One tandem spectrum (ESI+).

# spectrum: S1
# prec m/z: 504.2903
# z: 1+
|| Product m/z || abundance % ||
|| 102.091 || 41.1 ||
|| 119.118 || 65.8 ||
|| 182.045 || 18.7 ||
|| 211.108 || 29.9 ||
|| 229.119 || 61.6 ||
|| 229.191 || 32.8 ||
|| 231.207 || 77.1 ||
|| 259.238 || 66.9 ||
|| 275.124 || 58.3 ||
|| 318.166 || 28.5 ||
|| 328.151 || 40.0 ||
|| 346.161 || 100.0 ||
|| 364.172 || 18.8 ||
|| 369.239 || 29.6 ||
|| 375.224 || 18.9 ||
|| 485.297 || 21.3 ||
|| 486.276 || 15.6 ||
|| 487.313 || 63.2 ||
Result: Small ions: 119.118 C5H15N2O+, 102.091 C5H12NO+. Candidate ion formulas, none certain: C23H42N3O9+ (score 0.15, explains 84%). Eluted at 5.0 min.

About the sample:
Source: Pedobacter sp. CF074
Instrument: Q Exactive
Run details: strain: Pedobacter sp. CF074; material: culture supernatant; medium: R2A; method: C18 reverse phase, positive mode, Q Exactive; extract: methanol-water (1:1)
Dataset: Populus trees 153 microbial isolates
